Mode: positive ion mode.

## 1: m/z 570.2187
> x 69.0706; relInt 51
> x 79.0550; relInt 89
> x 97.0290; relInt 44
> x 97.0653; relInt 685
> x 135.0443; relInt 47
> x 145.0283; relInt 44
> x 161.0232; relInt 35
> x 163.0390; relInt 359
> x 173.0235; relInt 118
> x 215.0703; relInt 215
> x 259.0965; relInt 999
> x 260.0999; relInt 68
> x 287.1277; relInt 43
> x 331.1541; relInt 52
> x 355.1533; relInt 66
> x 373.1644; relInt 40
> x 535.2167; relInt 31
Likely formula C26H32O13 ([M+NH4]+, ion C26H36NO13+). Estimated probability 0.80. CE 27.5.
Assigned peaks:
- m/z 69.0706 C5H9+
- m/z 79.0550 C6H7+
- m/z 97.0290 C5H5O2+
- m/z 97.0653 C6H9O+
- m/z 135.0443 C8H7O2+
- m/z 145.0283 C9H5O2+
- m/z 163.0390 C9H7O3+
- m/z 215.0703 C13H11O3+
- m/z 259.0965 C15H15O4+
- m/z 287.1277 C17H19O4+
- m/z 331.1541 C19H23O5+
- m/z 373.1644 C21H25O6+

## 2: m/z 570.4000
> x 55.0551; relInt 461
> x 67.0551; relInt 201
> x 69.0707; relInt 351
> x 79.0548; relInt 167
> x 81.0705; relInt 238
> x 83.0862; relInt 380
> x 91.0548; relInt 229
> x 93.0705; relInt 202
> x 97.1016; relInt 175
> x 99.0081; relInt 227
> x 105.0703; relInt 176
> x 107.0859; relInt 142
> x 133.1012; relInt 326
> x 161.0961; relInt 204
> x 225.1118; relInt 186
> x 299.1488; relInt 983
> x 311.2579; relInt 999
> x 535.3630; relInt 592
Tentative composition C31H56NO8+. CE 27.5.
Assigned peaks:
- m/z 55.0551 C4H7+
- m/z 67.0551 C5H7+
- m/z 69.0707 C5H9+
- m/z 79.0548 C6H7+
- m/z 81.0705 C6H9+
- m/z 83.0862 C6H11+
- m/z 91.0548 C7H7+
- m/z 93.0705 C7H9+
- m/z 97.1016 C7H13+
- m/z 99.0081 C4H3O3+
- m/z 105.0703 C8H9+
- m/z 107.0859 C8H11+
- m/z 133.1012 C10H13+
- m/z 161.0961 C11H13O+
- m/z 225.1118 C12H17O4+
- m/z 299.1488 C15H23O6+
- m/z 311.2579 C19H35O3+
- m/z 535.3630 C31H51O7+ loss of H2O + NH3

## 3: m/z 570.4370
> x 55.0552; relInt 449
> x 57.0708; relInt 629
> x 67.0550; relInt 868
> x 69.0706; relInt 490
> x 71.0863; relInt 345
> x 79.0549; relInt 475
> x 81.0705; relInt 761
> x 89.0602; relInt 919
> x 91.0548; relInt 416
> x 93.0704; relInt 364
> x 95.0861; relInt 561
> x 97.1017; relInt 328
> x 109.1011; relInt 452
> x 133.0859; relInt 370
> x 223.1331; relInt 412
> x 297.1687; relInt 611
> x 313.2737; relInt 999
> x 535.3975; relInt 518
Low-mass fragments fit 133.0859 C6H13O3+, 109.1011 C8H13+, 97.1017 C7H13+, 95.0861 C7H11+, 93.0704 C7H9+, 91.0548 C7H7+, 89.0602 C4H9O2+, 81.0705 C6H9+, 79.0549 C6H7+, 69.0706 C5H9+. Commonly read as 133.0859 (polyethylene glycol unit), 91.0548 (benzyl or tropylium), 89.0602 (polyethylene glycol unit), though other structures fit. CE 27.5.

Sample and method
Organism listed for the study: Lygodium japonicum
Mass spectrometer: Q Exactive
Project: Reference metabolome of Lygodium japonicum, several tissues, redundant spectra removed
